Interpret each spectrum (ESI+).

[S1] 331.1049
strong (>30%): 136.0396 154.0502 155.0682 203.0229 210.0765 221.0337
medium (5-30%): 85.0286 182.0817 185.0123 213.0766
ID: Fragments with one fitting formula: 154.0502 C7H8NO3+, 85.0286 C4H5O2+. Observed at 0.9 min.

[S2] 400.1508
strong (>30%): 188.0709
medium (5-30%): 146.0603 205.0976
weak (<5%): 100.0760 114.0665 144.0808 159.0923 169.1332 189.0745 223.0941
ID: Ranked ion formulas (unconfirmed): C20H22N3O6+ (91% of fragment height). If right, neutral C20H21N3O6, [M+H]+. If C20H22N3O6+: fragments: 205.0976 C11H13N2O2+, 188.0709 C11H10NO2+, 146.0603 C9H8NO+, 100.0760 C5H10NO+. Observed at 1.1 min.

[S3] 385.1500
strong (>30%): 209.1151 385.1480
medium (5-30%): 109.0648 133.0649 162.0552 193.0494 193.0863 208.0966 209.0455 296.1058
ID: Ranked ion formulas (unconfirmed): C19H21N4O5+ (93% of fragment height). Observed at 1.5 min.

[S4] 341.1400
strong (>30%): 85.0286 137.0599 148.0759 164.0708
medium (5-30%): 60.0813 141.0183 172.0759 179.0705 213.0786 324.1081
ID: Fragments with one fitting formula: 85.0286 C4H5O2+, 60.0813 C3H10N+. Observed at 1.9 min.

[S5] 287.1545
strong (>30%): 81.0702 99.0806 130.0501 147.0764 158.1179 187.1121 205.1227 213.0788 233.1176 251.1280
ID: Fragments with one fitting formula: 158.1179 C8H16NO2+, 81.0702 C6H9+. Observed at 1.9 min.

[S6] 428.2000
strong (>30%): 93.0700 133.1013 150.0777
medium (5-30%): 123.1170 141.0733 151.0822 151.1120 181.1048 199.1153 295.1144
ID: Fragments with one fitting formula: 133.1013 C10H13+, 123.1170 C9H15+, 93.0700 C7H9+. Observed at 1.9 min.

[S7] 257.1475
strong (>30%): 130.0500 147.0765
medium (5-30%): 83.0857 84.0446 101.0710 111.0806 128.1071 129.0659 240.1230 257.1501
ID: Fragments with one fitting formula: 147.0765 C5H11N2O3+, 101.0710 C4H9N2O+, 83.0857 C6H11+. Observed at 2.2 min.

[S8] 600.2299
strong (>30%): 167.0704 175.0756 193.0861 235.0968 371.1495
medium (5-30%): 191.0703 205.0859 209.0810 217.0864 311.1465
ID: Ion C27H38NO14+, likely [M+NH4]+ of C27H34O14; structure open. Estimated probability 0.79. Observed at 2.4 min.
Candidates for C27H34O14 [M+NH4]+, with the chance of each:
- COc1cc(C2c3c(cc(OC)c(O)c3O)CC(CO)C2COC2OC(C(=O)O)C(O)C(O)C2O)cc(OC)c1O, p=0.15
- something else, p=0.85

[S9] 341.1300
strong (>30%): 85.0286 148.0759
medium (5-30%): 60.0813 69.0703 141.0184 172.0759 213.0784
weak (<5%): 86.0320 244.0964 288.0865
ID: Fragments with one fitting formula: 85.0286 C4H5O2+, 69.0703 C5H9+, 60.0813 C3H10N+. Observed at 2.5 min.

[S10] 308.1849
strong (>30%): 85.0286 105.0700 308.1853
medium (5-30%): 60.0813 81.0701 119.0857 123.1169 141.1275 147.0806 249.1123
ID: Fragment formulas: 119.0857 C9H11+, 105.0700 C8H9+, 85.0286 C4H5O2+, 60.0813 C3H10N+. Ion C17H26NO4+, likely [M+H]+ of C17H25NO4; structure open. Estimated probability 0.71. Observed at 2.8 min.

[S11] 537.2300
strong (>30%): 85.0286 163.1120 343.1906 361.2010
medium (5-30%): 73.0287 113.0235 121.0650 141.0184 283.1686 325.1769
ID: Assigned ions: 361.2010 C21H29O5+, 343.1906 C21H27O4+, 163.1120 C11H15O+, 141.0184 C6H5O4+, 113.0235 C5H5O3+, 85.0286 C4H5O2+. Best ion formula, uncertain: C27H37O11+. Estimated probability 0.52. Observed at 3.0 min.
Candidates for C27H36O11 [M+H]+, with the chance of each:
- Aldosterone 18-glucuronide, CC12CCC(=O)C=C1CCC1C2C2CC3(C(OC4OC(C(=O)O)C(O)C(O)C4O)O2)C(C(=O)CO)CCC13, p=0.08
- CC12CCC(=O)C=C1CCC1C2C(=O)CC2(C)C1CCC2(O)C(=O)COC1OC(C(=O)O)C(O)C(O)C1O (in silico), p=0.05
- something else, p=0.87

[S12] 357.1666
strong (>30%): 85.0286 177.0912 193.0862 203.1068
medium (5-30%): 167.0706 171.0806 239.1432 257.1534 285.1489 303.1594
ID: Best ion formula, uncertain: C16H25N2O7+. The call may need more than this one scan. Estimated probability 0.68. Observed at 3.2 min.

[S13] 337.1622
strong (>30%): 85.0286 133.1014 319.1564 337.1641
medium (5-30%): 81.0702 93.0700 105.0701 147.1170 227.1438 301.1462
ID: Best ion formula, uncertain: C16H26NaO6+. Another ion of the same compound would help confirm this. Estimated probability 0.85. Observed at 3.6 min.

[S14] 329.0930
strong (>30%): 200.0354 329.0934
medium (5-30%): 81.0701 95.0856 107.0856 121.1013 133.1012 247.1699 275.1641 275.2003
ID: Fragments with one fitting formula: 133.1012 C10H13+, 95.0856 C7H11+, 81.0701 C6H9+. Observed at 3.6 min.

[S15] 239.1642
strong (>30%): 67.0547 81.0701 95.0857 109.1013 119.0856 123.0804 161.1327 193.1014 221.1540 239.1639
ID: Main product ions: 221.1540 C14H21O2+, 109.1013 C8H13+, 67.0547 C5H7+. Ion formula C14H23O3+; adduct and structure open. Possibly formed in the source. Estimated probability 1.00. Observed at 4.0 min.

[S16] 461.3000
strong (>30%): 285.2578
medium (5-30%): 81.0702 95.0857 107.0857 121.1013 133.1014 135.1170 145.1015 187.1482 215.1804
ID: Ranked ion formulas (unconfirmed): C26H41N2O5+ (100% of fragment height). Fragments with one fitting formula: 133.1014 C10H13+, 95.0857 C7H11+, 81.0702 C6H9+. Observed at 4.2 min.

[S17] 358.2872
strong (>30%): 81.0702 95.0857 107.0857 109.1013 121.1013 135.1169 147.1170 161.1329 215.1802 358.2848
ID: Fragments with one fitting formula: 135.1169 C10H15+, 95.0857 C7H11+, 81.0702 C6H9+. Observed at 4.3 min.

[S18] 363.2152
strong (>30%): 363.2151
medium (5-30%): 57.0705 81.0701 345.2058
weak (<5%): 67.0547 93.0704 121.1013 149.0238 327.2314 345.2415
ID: Best ion formula, uncertain: C21H31O5+. A better scan would help confirm this. Estimated probability 0.82. Observed at 4.7 min.

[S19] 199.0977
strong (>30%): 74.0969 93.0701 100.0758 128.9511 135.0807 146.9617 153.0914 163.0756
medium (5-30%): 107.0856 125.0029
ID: Ion C10H15O4+, likely [M+H]+ of C10H14O4; structure open. Estimated probability 0.87. Observed at 4.7 min.

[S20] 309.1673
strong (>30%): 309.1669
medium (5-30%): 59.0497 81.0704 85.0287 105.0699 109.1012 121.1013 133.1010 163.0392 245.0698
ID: Peaks explained: 109.1012 C8H13+, 85.0287 C4H5O2+, 81.0704 C6H9+, 59.0497 C3H7O+. Best ion formula, uncertain: C15H26NaO5+. Estimated probability 0.53. Observed at 4.8 min.

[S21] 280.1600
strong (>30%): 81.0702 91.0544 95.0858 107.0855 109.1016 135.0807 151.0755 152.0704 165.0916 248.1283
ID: No annotation. Observed at 4.9 min.

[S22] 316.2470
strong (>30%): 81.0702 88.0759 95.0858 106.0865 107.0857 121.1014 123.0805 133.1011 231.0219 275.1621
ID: Best ion formula, uncertain: C17H34NO4+. A better scan would help confirm this. Estimated probability 0.86. Observed at 5.0 min.

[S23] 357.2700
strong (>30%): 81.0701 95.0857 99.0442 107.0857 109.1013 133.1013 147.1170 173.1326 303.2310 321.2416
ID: Fragments with one fitting formula: 133.1013 C10H13+, 95.0857 C7H11+, 81.0701 C6H9+. Observed at 5.0 min.

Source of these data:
Source: Homo sapiens
MS platform: Q Exactive
Method: C18 positive ESI, Q Exactive
Material: urine
Extract: methanol
Clinical group: healthy
Study: Amerindians UrbanizationGradient
Keywords: feces, urine, skin, urban
MassIVE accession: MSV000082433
